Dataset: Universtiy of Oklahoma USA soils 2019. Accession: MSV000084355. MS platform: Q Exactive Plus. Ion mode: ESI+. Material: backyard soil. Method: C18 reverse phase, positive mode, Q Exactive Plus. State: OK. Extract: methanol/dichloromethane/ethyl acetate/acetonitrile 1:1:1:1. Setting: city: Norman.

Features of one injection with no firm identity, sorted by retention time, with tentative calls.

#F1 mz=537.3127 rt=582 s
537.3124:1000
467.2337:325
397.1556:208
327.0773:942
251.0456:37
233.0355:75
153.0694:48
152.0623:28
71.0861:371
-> C33H46O4P+; most likely C33H45O4P as [M+H]+. No structure assigned. Likely class: Organic phosphoric acids and derivatives. A better scan would help confirm this. Estimated probability 0.90.
Peak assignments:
  537.3124: C33H46O4P+ (precursor)
  467.2337: C28H36O4P+
  397.1556: C23H26O4P+
  327.0773: C18H16O4P+
  153.0694: C12H9+
  71.0861: C5H11+
Possible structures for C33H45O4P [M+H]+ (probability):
  tris[4-(2-methylbutan-2-yl)phenyl] phosphate, CCC(C)(C)c1ccc(OP(=O)(Oc2ccc(C(C)(C)CC)cc2)Oc2ccc(C(C)(C)CC)cc2)cc1 35%
  tris[2-(2-methylbutan-2-yl)phenyl] phosphate, CCC(C)(C)c1ccccc1OP(=O)(Oc1ccccc1C(C)(C)CC)Oc1ccccc1C(C)(C)CC 13%
  not listed 52%

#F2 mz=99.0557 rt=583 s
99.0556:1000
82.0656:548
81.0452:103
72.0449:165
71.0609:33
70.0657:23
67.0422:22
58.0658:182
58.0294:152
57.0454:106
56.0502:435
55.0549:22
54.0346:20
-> C4H7N2O+; most likely C4H6N2O as [M+H]+. No structure assigned. Estimated probability 0.87.
Peak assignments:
  99.0556: C4H7N2O+ (precursor)
  81.0452: C4H5N2+
  72.0449: C3H6NO+
  71.0609: C3H7N2+
  58.0294: C2H4NO+
  57.0454: C2H5N2+
  56.0502: C3H6N+

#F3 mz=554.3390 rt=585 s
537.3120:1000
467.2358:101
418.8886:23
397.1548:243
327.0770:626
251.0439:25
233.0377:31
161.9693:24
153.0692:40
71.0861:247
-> Best ion formula, uncertain: C33H49NO4P+. Estimated probability 0.73.
Peak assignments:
  537.3120: C33H46O4P+
  467.2358: C28H36O4P+
  153.0692: C12H9+
  71.0861: C5H11+
Possible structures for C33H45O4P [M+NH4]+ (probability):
  tris[4-(2-methylbutan-2-yl)phenyl] phosphate, CCC(C)(C)c1ccc(OP(=O)(Oc2ccc(C(C)(C)CC)cc2)Oc2ccc(C(C)(C)CC)cc2)cc1 46%
  tris(4-pentylphenyl) phosphate, CCCCCc1ccc(OP(=O)(Oc2ccc(CCCCC)cc2)Oc2ccc(CCCCC)cc2)cc1 5%
  not listed 49%

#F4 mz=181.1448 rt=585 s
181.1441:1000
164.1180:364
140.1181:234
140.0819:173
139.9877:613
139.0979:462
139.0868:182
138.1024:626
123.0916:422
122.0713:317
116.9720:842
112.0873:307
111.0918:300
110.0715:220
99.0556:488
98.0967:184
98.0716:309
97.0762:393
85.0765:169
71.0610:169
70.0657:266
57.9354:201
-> Best ion formula, uncertain: C9H17N4+. Estimated probability 0.68.
Peak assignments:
  181.1441: C9H17N4+ (precursor)
  164.1180: C9H14N3+
  140.1181: C7H14N3+
  139.0979: C6H11N4+
  138.1024: C7H12N3+
  123.0916: C7H11N2+
  122.0713: C6H8N3+
  112.0873: C5H10N3+
  111.0918: C6H11N2+
  110.0715: C5H8N3+
  98.0967: C6H12N+
  98.0716: C4H8N3+
  97.0762: C5H9N2+
  85.0765: C4H9N2+
  71.0610: C3H7N2+
  70.0657: C4H8N+

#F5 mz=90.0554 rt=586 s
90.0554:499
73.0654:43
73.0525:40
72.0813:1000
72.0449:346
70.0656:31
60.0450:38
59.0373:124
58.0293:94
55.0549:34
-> Best ion formula, uncertain: C3H8NO2+.

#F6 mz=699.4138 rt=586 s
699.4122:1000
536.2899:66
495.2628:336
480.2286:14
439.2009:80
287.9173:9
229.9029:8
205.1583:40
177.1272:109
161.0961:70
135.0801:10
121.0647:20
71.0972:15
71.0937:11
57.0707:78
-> C42H61NaO5P+; most likely C42H61O5P as [M+Na]+. No structure assigned. Another ion of the same compound would help confirm this. Estimated probability 0.75.
Peak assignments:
  699.4122: C42H61NaO5P+ (precursor)
  495.2628: C28H41NaO4P+
  439.2009: C24H33NaO4P+
  205.1583: C14H21O+
  177.1272: C12H17O+
  161.0961: C11H13O+
  121.0647: C8H9O+
  57.0707: C4H9+

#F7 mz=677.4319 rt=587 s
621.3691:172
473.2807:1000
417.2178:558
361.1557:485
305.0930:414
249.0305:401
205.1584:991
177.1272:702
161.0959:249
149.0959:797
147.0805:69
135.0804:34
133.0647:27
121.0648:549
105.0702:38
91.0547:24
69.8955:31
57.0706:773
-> C42H62O5P+; most likely C42H61O5P as [M+H]+. No structure assigned. Estimated probability 0.81.
Peak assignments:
  621.3691: C38H54O5P+
  473.2807: C28H42O4P+
  361.1557: C20H26O4P+
  305.0930: C16H18O4P+
  249.0305: C12H10O4P+
  205.1584: C14H21O+
  177.1272: C12H17O+
  161.0959: C11H13O+
  149.0959: C10H13O+
  147.0805: C10H11O+
  121.0648: C8H9O+
  57.0706: C4H9+
Possible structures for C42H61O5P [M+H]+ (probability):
  Cc1cc(CCCOP2(=O)Oc3c(cc(C(C)(C)C)cc3C(C)(C)C)-c3cc(C(C)(C)C)cc(C(C)(C)C)c3O2)cc(C(C)(C)C)c1O 18%
  not listed 82%

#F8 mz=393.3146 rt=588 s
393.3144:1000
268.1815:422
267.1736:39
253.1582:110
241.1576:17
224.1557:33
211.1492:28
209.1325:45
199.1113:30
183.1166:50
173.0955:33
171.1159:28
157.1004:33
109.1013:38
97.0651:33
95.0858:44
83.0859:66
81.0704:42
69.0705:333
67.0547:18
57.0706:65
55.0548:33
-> [M+H]+ of C28H40O; best candidate, uncertain: Ergosta-4,6,8(14),22-tetraen-3-one, CC(C)C(C)C=CC(C)C1CCC2=C3C=CC4=CC(=O)CCC4(C)C3CCC21C. Estimated probability 0.67.
Peak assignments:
  393.3144: C28H41O+ (precursor)
  268.1815: C19H24O+•
  253.1582: C18H21O+
  211.1492: C16H19+
  209.1325: C16H17+
  199.1113: C14H15O+
  183.1166: C14H15+
  173.0955: C12H13O+
  109.1013: C8H13+
  97.0651: C6H9O+
  95.0858: C7H11+
  83.0859: C6H11+
  81.0704: C6H9+
  69.0705: C5H9+
  67.0547: C5H7+
  57.0706: C4H9+
  55.0548: C4H7+
Possible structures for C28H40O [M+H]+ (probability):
  Ergosta-4,6,8(14),22-tetraen-3-one, CC(C)C(C)C=CC(C)C1CCC2=C3C=CC4=CC(=O)CCC4(C)C3CCC21C 67%
  not listed 33%

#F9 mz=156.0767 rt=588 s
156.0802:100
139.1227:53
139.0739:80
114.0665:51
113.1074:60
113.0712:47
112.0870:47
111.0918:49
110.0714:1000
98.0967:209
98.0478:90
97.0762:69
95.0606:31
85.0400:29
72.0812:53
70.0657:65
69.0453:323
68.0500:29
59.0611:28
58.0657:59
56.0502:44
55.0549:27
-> [M+H]+ of C6H9N3O2, probably histidine, NC(Cc1c[nH]cn1)C(=O)O. Estimated probability 0.71.
Peak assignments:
  114.0665: C4H8N3O+
  113.0712: C5H9N2O+
  112.0870: C5H10N3+
  110.0714: C5H8N3+ histidine immonium
  97.0762: C5H9N2+
  72.0812: C4H10N+
  70.0657: C4H8N+
  69.0453: C3H5N2+
  58.0657: C3H8N+
  56.0502: C3H6N+
Possible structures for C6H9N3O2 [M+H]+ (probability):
  histidine, NC(Cc1c[nH]cn1)C(=O)O 71%
  not listed 29%

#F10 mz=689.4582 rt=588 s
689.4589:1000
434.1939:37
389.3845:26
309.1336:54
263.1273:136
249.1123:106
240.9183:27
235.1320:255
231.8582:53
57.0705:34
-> Low-mass fragments fit 57.0705 C4H9+. Candidate ion formulas, none certain: C38H66NaO9+ 0.13. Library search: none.

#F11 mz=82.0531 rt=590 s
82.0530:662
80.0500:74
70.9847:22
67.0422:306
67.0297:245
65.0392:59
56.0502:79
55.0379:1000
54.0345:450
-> Low-mass fragments fit 67.0297 C3H3N2+, 54.0345 C3H4N+. No formula scored well. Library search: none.

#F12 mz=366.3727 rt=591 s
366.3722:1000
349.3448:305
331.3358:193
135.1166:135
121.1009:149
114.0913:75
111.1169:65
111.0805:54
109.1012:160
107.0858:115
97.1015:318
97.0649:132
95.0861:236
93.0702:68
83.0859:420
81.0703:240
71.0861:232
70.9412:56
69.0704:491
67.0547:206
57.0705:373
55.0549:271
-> C24H48NO+; most likely C24H47NO as [M+H]+. No structure assigned. Likely class: Fatty Acyls. Estimated probability 0.92.
Peak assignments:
  366.3722: C24H48NO+ (precursor)
  331.3358: C24H43+
  135.1166: C10H15+
  121.1009: C9H13+
  114.0913: C6H12NO+
  111.1169: C8H15+
  111.0805: C7H11O+
  109.1012: C8H13+
  107.0858: C8H11+
  97.1015: C7H13+
  97.0649: C6H9O+
  95.0861: C7H11+
  93.0702: C7H9+
  83.0859: C6H11+
  81.0703: C6H9+
  71.0861: C5H11+
  69.0704: C5H9+
  67.0547: C5H7+
  57.0705: C4H9+
  55.0549: C4H7+

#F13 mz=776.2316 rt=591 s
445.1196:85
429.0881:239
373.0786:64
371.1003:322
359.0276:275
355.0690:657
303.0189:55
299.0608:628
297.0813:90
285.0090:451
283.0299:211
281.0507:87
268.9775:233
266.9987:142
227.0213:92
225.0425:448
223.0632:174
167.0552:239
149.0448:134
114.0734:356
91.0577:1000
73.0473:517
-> Likely siloxane background ion. Estimated probability 0.95.

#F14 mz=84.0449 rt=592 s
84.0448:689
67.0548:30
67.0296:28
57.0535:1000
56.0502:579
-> Mass differences fit CO to 56.0502. Low-mass fragments fit 56.0502 C3H6N+. No formula scored well. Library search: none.

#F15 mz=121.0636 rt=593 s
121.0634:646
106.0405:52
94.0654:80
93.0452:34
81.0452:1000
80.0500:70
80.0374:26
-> Low-mass fragments fit 81.0452 C4H5N2+, 80.0500 C5H6N+. No formula scored well. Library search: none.
